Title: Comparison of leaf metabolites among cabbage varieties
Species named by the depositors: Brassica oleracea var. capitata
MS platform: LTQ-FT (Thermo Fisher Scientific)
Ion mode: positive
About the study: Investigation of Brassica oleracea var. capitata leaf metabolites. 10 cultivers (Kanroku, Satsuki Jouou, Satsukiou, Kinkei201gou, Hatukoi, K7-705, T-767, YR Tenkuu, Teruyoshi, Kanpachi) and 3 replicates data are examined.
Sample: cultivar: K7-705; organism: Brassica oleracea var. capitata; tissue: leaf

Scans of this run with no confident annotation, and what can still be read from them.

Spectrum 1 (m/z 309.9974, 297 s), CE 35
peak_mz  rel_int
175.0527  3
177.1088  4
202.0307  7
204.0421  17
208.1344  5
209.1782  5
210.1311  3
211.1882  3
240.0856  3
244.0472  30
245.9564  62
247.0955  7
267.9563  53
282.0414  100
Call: Reads as inorganic or metal-containing ion. This scan alone may not settle the call. Estimated probability 0.78.

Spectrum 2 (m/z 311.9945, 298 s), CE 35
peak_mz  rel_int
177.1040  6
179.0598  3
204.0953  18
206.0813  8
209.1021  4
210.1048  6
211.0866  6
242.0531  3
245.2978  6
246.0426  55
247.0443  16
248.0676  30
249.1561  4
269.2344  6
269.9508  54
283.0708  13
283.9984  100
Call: Reads as inorganic or metal-containing ion. This scan alone may not settle the call. Estimated probability 0.78.

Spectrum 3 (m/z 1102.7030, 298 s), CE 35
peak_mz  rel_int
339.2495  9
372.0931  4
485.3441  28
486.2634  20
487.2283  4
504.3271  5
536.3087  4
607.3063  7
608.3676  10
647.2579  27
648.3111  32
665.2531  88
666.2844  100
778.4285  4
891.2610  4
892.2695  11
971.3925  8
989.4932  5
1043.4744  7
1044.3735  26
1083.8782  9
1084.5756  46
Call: Tentatively Aureobasidin A, CCC(C)C1NC(=O)C2CCCN2C(=O)C(Cc2ccccc2)N(C)C(=O)C(Cc2ccccc2)NC(=O)C(C(C)C)N(C)C(=O)C(C(C)CC)OC(=O)C(C(C)(C)O)N(C)C(=O)C(CC(C)C)NC(=O)C(C(C)C)N(C)C1=O or a related isomer (C60H92N8O11, [M+H]+). The selected precursor is its M+1 isotope peak. Estimated probability 0.52.

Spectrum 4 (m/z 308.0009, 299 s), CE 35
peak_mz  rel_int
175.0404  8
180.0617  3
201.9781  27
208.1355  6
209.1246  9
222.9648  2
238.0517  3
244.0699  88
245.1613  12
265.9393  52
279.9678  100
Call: Reads as inorganic or metal-containing ion. This scan alone may not settle the call. Estimated probability 0.78.

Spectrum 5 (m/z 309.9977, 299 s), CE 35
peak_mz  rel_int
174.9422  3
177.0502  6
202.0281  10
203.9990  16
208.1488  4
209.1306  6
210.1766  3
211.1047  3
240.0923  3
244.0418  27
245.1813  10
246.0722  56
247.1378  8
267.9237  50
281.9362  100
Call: Reads as inorganic or metal-containing ion. This scan alone may not settle the call. Estimated probability 0.78.

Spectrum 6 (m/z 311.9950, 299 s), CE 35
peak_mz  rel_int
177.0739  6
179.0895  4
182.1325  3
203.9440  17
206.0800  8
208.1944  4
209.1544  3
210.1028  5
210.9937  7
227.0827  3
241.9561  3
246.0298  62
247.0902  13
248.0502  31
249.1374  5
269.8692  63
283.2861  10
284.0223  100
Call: Reads as inorganic or metal-containing ion. This scan alone may not settle the call. Estimated probability 0.78.

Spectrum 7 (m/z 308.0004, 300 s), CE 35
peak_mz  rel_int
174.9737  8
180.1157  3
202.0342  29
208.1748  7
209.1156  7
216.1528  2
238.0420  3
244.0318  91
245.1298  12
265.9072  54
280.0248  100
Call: Reads as inorganic or metal-containing ion. This scan alone may not settle the call. Estimated probability 0.78.

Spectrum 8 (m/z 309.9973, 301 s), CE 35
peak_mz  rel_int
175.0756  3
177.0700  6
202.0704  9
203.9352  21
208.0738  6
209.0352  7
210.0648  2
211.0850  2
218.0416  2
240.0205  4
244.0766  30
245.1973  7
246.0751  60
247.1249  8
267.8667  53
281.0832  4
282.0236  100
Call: Reads as inorganic or metal-containing ion. This scan alone may not settle the call. Estimated probability 0.78.
